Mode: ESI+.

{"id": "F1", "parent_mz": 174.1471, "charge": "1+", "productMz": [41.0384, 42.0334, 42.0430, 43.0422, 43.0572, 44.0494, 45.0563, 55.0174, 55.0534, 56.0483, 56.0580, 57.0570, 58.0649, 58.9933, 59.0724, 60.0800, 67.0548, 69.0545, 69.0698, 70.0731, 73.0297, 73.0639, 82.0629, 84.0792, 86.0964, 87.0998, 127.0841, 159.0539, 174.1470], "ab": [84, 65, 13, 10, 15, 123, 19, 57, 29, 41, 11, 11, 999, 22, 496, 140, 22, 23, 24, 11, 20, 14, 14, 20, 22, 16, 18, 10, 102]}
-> Ion C9H20NO2+, likely [M+H]+ of C9H19NO2; structure open. Retention time: 289 s. CE 20.
Assigned peaks: 41.0384 C3H5+ loss of C6H15NO2; 42.0334 C2H4N+ loss of C7H16O2; 44.0494 C2H6N+ loss of C7H14O2; 55.0174 C3H3O+ loss of C6H17NO; 56.0483 C3H6N+ loss of C6H14O2; 58.0649 C3H8N+ loss of C6H12O2; 60.0800 C3H10N+ loss of C6H10O2; 174.1470 C9H20NO2+ precursor
Chance of each structure for C9H19NO2 [M+H]+: [(1S)-1-carboxy-3-methylbutyl]-trimethylazanium, CC(C)CC(C(=O)[O-])[N+](C)(C)C: 0.25; 1-carboxypentyl(trimethyl)azanium, CCCCC(C(=O)[O-])[N+](C)(C)C (in silico): 0.03; something else: 0.72

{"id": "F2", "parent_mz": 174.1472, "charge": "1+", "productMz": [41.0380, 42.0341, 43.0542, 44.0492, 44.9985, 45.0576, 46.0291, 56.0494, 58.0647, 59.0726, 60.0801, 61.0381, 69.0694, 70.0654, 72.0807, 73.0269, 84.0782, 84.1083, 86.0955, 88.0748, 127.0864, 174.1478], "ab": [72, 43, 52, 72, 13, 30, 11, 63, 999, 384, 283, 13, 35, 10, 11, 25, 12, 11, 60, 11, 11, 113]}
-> Ion C9H20NO2+, likely [M+H]+ of C9H19NO2; structure open. Likely class: Carboxylic acids and derivatives. Retention time: 290 s. CE 20.
Assigned peaks: 41.0380 C3H5+ loss of C6H15NO2; 42.0341 C2H4N+ loss of C7H16O2; 43.0542 C3H7+ loss of C6H13NO2; 44.0492 C2H6N+ loss of C7H14O2; 56.0494 C3H6N+ loss of C6H14O2; 58.0647 C3H8N+ loss of C6H12O2; 60.0801 C3H10N+ loss of C6H10O2; 86.0955 C5H12N+ loss of C4H8O2; 174.1478 C9H20NO2+ precursor
Chance of each structure for C9H19NO2 [M+H]+: [(1S)-1-carboxy-3-methylbutyl]-trimethylazanium, CC(C)CC(C(=O)[O-])[N+](C)(C)C: 0.25; 1-carboxypentyl(trimethyl)azanium, CCCCC(C(=O)[O-])[N+](C)(C)C (in silico): 0.03; something else: 0.72

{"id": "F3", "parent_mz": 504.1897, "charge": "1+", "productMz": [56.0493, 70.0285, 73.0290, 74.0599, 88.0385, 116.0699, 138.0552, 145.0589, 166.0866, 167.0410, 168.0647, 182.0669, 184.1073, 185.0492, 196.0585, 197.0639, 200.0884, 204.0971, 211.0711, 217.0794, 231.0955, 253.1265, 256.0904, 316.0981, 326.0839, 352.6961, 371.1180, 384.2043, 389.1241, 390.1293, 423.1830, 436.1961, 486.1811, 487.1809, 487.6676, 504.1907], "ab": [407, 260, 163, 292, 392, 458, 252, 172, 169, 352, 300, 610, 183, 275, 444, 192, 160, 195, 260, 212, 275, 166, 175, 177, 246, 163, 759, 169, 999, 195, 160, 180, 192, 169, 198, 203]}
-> Losses from the precursor: H2O to 486.1811. Low-mass fragments fit 168.0647 C8H10NO3+, 116.0699 C5H10NO2+, 88.0385 C3H6NO2+, 74.0599 C3H8NO+, 70.0285 C3H4NO+, 56.0493 C3H6N+. Formula: undetermined. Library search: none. Retention time: 290 s. CE 20.

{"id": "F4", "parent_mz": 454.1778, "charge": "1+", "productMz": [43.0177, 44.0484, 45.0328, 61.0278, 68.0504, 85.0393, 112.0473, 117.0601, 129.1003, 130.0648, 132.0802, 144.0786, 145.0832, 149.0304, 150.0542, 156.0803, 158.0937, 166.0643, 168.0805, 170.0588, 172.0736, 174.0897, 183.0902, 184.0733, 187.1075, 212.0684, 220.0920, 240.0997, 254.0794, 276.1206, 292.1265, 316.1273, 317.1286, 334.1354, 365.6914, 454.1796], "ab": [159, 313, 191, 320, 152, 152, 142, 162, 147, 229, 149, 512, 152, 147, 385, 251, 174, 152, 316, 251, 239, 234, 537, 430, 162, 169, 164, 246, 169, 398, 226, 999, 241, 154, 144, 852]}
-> Losses from the precursor: C6H10O5 to 292.1265. Low-mass fragments fit 166.0643 C12H8N+, 132.0802 C9H10N+, 85.0393 C3H5N2O+, 61.0278 C2H5O2+, 45.0328 C2H5O+, 43.0177 C2H3O+. Formula: undetermined. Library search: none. Retention time: 291 s. CE 20.

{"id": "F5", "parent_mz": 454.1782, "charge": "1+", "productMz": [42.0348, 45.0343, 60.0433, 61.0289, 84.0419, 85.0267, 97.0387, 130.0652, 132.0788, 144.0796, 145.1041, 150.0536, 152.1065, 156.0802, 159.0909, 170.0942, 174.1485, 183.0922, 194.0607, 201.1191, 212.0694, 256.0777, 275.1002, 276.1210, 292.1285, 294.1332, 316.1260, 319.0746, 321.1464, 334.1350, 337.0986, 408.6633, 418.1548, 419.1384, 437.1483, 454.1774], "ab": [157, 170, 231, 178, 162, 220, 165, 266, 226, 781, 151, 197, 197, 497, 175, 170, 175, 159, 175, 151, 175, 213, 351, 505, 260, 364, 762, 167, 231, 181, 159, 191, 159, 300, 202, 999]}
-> Losses from the precursor: C6H10O5 to 292.1285. Low-mass fragments fit 159.0909 C10H11N2+, 144.0796 C10H10N+, 97.0387 C4H5N2O+. Possible markers: 159.0909 (tryptophan immonium). Formula: undetermined. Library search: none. Retention time: 291 s. CE 20.

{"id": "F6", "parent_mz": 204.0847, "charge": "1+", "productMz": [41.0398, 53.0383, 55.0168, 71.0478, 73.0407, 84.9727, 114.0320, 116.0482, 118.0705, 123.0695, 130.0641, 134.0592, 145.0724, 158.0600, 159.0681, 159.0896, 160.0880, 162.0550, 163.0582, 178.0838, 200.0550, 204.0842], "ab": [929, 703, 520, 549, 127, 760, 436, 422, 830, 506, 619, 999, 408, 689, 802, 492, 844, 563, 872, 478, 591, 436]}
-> Tentative composition C8H14NO5+. Retention time: 291 s. CE 20.

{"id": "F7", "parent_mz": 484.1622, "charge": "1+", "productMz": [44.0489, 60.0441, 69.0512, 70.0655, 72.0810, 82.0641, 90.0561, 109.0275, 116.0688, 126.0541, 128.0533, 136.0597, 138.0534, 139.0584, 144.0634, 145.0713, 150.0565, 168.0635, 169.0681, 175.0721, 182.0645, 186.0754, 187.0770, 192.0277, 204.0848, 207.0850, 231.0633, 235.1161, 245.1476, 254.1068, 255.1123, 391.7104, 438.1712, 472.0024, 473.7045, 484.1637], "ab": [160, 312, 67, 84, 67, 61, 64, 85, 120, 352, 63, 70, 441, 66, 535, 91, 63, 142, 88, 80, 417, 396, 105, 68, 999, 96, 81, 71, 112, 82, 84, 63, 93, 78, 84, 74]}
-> Tentative composition C18H30NO14+. Retention time: 292 s. CE 20.
Assigned peaks: 44.0489 C2H6N+; 60.0441 C2H6NO+; 70.0655 C4H8N+; 72.0810 C4H10N+; 82.0641 C5H8N+; 109.0275 C6H5O2+; 116.0688 C5H10NO2+; 126.0541 C6H8NO2+; 136.0597 C4H10NO4+; 138.0534 C7H8NO2+; 168.0635 C8H10NO3+; 182.0645 C5H12NO6+; 186.0754 C8H12NO4+; 192.0277 C9H6NO4+; 204.0848 C8H14NO5+; 207.0850 C8H15O6+; 231.0633 C13H11O4+; 235.1161 C10H19O6+; 484.1637 C18H30NO14+ precursor

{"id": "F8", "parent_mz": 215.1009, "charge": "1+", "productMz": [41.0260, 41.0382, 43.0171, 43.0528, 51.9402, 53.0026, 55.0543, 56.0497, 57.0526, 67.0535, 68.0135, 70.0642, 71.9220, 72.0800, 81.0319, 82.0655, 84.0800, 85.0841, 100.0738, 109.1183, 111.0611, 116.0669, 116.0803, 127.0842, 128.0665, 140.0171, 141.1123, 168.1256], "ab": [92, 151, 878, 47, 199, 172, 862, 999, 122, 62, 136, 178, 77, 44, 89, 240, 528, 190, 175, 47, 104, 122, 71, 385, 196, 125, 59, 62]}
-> Tentative composition C9H15N2O4+. Retention time: 293 s. CE 20.
Assigned peaks: 41.0382 C3H5+ loss of C6H10N2O4; 43.0171 C2H3O+ loss of C7H12N2O3; 53.0026 C3HO+ loss of C6H14N2O3; 55.0543 C4H7+ loss of C5H8N2O4; 56.0497 C3H6N+ loss of C6H9NO4; 67.0535 C5H7+ loss of C4H8N2O4; 68.0135 C3H2NO+ loss of C6H13NO3; 70.0642 C4H8N+ loss of C5H7NO4; 72.0800 C4H10N+ loss of C5H5NO4; 81.0319 C5H5O+ loss of C4H10N2O3; 82.0655 C5H8N+ loss of C4H7NO4; 84.0800 C5H10N+ loss of C4H5NO4

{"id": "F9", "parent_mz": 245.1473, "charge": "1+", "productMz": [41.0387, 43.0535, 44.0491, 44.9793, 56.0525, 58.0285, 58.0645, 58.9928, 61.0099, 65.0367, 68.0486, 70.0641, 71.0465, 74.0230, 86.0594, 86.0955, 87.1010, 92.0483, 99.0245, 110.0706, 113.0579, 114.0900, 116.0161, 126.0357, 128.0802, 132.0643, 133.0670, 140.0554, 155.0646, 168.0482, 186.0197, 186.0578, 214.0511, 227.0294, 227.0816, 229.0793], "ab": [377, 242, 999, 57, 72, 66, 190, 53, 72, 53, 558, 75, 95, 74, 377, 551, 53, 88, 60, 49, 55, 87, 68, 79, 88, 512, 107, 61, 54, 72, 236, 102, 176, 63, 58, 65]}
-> Tentative composition C11H21N2O4+. Retention time: 293 s. CE 20.
Assigned peaks: 41.0387 C3H5+; 43.0535 C3H7+; 44.0491 C2H6N+; 58.0285 C2H4NO+ loss of C9H17NO3; 58.0645 C3H8N+ loss of C8H13NO4; 68.0486 C4H6N+ loss of C7H15NO4; 70.0641 C4H8N+ loss of C7H13NO4; 74.0230 C2H4NO2+ loss of C9H17NO2; 86.0594 C4H8NO+ loss of C7H13NO3; 86.0955 C5H12N+ loss of C6H9NO4; 92.0483 C6H6N+ loss of C5H15NO4; 114.0900 C6H12NO+ loss of C5H9NO3; 132.0643 C5H10NO3+ loss of C6H11NO
Chance of each structure for C11H20N2O4 [M+H]+: CC(C)CC(N)C(=O)N1CC(O)CC1C(=O)O: 0.13; hydroxyprolyl-l-leucine, CC(C)CC(NC(=O)C1CC(O)CN1)C(=O)O: 0.12; isoleucyl-hydroxyproline, CCC(C)C(N)C(=O)N1CC(O)CC1C(=O)O: 0.08; something else: 0.67

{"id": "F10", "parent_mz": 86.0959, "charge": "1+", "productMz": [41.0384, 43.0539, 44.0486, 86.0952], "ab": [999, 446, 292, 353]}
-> Ion C5H12N+, likely [M+H]+ of C5H11N; structure open. Retention time: 294 s. CE 20.
Assigned peaks: 41.0384 C3H5+ loss of C2H7N; 43.0539 C3H7+ loss of C2H5N; 44.0486 C2H6N+ loss of C3H6; 86.0952 C5H12N+ precursor

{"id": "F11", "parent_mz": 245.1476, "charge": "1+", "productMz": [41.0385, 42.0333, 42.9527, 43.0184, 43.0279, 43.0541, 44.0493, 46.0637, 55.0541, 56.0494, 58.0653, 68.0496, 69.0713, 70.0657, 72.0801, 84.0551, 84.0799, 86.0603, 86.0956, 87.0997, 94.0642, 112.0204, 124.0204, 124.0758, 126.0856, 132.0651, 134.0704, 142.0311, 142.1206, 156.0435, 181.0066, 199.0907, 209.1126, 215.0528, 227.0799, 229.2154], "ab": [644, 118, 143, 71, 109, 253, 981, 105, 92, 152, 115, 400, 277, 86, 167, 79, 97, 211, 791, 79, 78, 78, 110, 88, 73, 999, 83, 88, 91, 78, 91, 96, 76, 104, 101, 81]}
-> Tentative composition C11H21N2O4+. Retention time: 294 s. CE 20.
Assigned peaks: 41.0385 C3H5+; 42.0333 C2H4N+; 43.0184 C2H3O+; 43.0541 C3H7+; 44.0493 C2H6N+; 55.0541 C4H7+ loss of C7H14N2O4; 56.0494 C3H6N+ loss of C8H15NO4; 58.0653 C3H8N+ loss of C8H13NO4; 68.0496 C4H6N+ loss of C7H15NO4; 72.0801 C4H10N+ loss of C7H11NO4; 84.0799 C5H10N+ loss of C6H11NO4; 86.0603 C4H8NO+ loss of C7H13NO3; 86.0956 C5H12N+ loss of C6H9NO4; 94.0642 C6H8N+ loss of C5H13NO4; 132.0651 C5H10NO3+ loss of C6H11NO
Chance of each structure for C11H20N2O4 [M+H]+: CC(C)CC(N)C(=O)N1CC(O)CC1C(=O)O: 0.20; isoleucyl-hydroxyproline, CCC(C)C(N)C(=O)N1CC(O)CC1C(=O)O: 0.17; something else: 0.63

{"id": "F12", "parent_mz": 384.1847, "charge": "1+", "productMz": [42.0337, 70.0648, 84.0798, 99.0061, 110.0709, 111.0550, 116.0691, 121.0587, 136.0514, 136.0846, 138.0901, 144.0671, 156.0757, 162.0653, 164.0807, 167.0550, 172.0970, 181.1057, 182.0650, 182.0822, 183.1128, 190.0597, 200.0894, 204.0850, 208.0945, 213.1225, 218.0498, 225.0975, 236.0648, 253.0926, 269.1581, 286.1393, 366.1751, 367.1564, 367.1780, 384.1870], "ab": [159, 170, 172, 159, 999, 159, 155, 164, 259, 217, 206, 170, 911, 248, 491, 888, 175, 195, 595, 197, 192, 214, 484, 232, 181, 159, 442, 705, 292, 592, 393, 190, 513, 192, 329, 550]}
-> Tentative composition C16H26N5O6+. Retention time: 294 s. CE 20.
Assigned peaks: 42.0337 C2H4N+; 70.0648 C4H8N+; 84.0798 C5H10N+; 99.0061 C4H3O3+; 110.0709 C5H8N3+; 111.0550 C5H7N2O+; 116.0691 C5H10NO2+; 136.0514 C8H8O2+•; 138.0901 C8H12NO+; 144.0671 C9H8N2+•; 156.0757 C6H10N3O2+; 162.0653 C8H8N3O+; 164.0807 C8H10N3O+; 167.0550 C6H7N4O2+; 181.1057 C7H17O5+; 182.0822 C12H10N2+•; 190.0597 C9H8N3O2+ loss of C7H18N2O4; 200.0894 C9H14NO4+ loss of C7H12N4O2; 204.0850 C8H14NO5+ loss of C8H12N4O; 208.0945 C11H14NO3+ loss of C5H12N4O3; 213.1225 C10H17N2O3+ loss of C6H9N3O3; 218.0498 C5H8N5O5+ loss of C11H18O; 236.0648 C10H10N3O4+ loss of C6H16N2O2; 253.0926 C12H15NO5+•; 269.1581 C12H21N4O3+ loss of C4H5NO3; 366.1751 C16H24N5O5+ loss of H2O; 384.1870 C16H26N5O6+ precursor

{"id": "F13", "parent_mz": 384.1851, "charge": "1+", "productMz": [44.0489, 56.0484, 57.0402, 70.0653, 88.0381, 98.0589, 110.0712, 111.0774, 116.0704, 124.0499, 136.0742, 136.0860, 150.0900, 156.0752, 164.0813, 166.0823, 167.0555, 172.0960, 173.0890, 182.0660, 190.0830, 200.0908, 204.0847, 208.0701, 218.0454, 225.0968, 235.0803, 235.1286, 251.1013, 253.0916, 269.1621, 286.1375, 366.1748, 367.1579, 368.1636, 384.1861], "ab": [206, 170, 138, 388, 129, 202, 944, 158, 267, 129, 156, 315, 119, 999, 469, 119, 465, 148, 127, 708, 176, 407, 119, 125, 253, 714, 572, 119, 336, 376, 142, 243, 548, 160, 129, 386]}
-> Tentative composition C16H26N5O6+. A better scan would help confirm this. Retention time: 295 s. CE 20.
Assigned peaks: 44.0489 C2H6N+; 56.0484 C3H6N+; 70.0653 C4H8N+; 88.0381 C3H6NO2+; 98.0589 C5H8NO+; 110.0712 C5H8N3+; 116.0704 C5H10NO2+; 124.0499 C5H6N3O+; 136.0742 C8H10NO+; 136.0860 C7H10N3+; 150.0900 C9H12NO+; 156.0752 C6H10N3O2+; 164.0813 C8H10N3O+; 167.0555 C6H7N4O2+; 172.0960 C8H14NO3+; 182.0660 C6H8N5O2+; 204.0847 C8H14NO5+ loss of C8H12N4O; 208.0701 C9H10N3O3+ loss of C7H16N2O3; 225.0968 C9H13N4O3+ loss of C7H13NO3; 235.0803 C10H11N4O3+ loss of C6H15NO3; 251.1013 C12H15N2O4+ loss of C4H11N3O2; 253.0916 C10H13N4O4+ loss of C6H13NO2; 269.1621 C15H19N5+•; 286.1375 C12H20N3O5+ loss of C4H6N2O; 366.1748 C16H24N5O5+ loss of H2O; 367.1579 C16H23N4O6+ loss of NH3; 384.1861 C16H26N5O6+ precursor

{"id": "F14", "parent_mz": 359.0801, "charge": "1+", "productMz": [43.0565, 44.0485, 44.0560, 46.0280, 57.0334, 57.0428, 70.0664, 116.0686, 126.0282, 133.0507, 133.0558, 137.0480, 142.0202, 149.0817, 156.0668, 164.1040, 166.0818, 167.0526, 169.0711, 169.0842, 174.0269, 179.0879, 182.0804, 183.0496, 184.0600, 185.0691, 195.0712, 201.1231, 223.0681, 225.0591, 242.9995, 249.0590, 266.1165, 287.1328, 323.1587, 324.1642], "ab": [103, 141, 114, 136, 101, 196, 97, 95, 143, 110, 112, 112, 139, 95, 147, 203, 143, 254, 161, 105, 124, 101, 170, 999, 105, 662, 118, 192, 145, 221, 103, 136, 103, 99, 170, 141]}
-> Losses from the precursor: C6H8O6 to 183.0496. Candidate ion formulas, none certain: C12H15N4O9+ (score 0.61, explains 61%). Top candidate: [M+H]+ of C12H14N4O9. Under C12H15N4O9+: fragments: 249.0590 C9H13O8+, 195.0712 C4H11N4O5+, 185.0691 C11H9N2O+, 184.0600 C8H10NO4+, 183.0496 C6H7N4O3+, 182.0804 C9H12NO3+, 169.0842 C9H13O3+, 169.0711 C6H9N4O2+, 149.0817 C7H9N4+, 133.0507 C6H5N4+, 126.0282 C4H4N3O2+, 57.0334 C3H5O+, 46.0280 CH4NO+, 44.0485 C2H6N+. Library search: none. Retention time: 295 s. CE 20.

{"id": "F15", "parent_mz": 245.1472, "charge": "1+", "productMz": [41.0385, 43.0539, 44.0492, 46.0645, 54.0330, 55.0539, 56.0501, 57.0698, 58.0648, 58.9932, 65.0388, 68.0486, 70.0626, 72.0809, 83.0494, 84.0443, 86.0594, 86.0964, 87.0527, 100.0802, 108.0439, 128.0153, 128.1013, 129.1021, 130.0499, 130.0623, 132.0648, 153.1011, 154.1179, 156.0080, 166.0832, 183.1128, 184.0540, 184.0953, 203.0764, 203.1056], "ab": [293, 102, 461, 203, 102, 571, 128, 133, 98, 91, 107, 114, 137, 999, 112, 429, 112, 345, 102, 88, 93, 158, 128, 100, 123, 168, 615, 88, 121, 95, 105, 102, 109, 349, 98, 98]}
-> Tentative composition C11H21N2O4+. Retention time: 296 s. CE 20.
Assigned peaks: 41.0385 C3H5+; 43.0539 C3H7+; 44.0492 C2H6N+; 46.0645 C2H8N+ loss of C9H13NO4; 54.0330 C3H4N+ loss of C8H17NO4; 55.0539 C4H7+ loss of C7H14N2O4; 57.0698 C4H9+ loss of C7H12N2O4; 58.0648 C3H8N+ loss of C8H13NO4; 65.0388 C5H5+ loss of C6H16N2O4; 68.0486 C4H6N+ loss of C7H15NO4; 72.0809 C4H10N+ loss of C7H11NO4; 83.0494 C5H7O+ loss of C6H14N2O3; 84.0443 C4H6NO+ loss of C7H15NO3; 86.0594 C4H8NO+ loss of C7H13NO3; 86.0964 C5H12N+ loss of C6H9NO4; 108.0439 C6H6NO+ loss of C5H15NO3; 129.1021 C6H13N2O+ loss of C5H8O3; 130.0499 C5H8NO3+ loss of C6H13NO; 132.0648 C5H10NO3+ loss of C6H11NO; 153.1011 C8H13N2O+ loss of C3H8O3; 184.0953 C9H14NO3+ loss of C2H7NO
Chance of each structure for C11H20N2O4 [M+H]+: CC(C)CC(N)C(=O)N1CC(O)CC1C(=O)O: 0.13; isoleucyl-hydroxyproline, CCC(C)C(N)C(=O)N1CC(O)CC1C(=O)O: 0.06; CC(C)C(N)CC(=O)NC1(C(=O)O)CCOC1: 0.03; something else: 0.78

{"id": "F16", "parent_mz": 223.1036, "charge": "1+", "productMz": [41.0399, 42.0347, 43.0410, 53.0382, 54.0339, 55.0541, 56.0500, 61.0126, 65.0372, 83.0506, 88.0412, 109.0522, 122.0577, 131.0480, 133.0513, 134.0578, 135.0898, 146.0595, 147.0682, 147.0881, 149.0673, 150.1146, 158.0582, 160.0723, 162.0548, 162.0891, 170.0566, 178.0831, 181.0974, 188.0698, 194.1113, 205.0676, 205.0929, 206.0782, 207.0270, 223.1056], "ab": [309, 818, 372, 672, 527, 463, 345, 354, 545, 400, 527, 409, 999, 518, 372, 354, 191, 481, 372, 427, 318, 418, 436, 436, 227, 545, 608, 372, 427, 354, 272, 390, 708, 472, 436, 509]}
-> Losses from the precursor: NH3 to 206.0782, H2O to 205.0929, CH3NO to 178.0831. Low-mass fragments fit 55.0541 C4H7+, 54.0339 C3H4N+, 53.0382 C4H5+. Formula: undetermined. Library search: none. Retention time: 296 s. CE 20.

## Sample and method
Source: Homo sapiens
MS platform: Bruker TIMS tof MS
Sample: material: urine; extract: FASP residue (concentrate); chromatography: Reversed phase; Bruker Intensity Solo 1.8 C18-2 (2.1 × 100 mm 1.8 μm 90 Å)
Title: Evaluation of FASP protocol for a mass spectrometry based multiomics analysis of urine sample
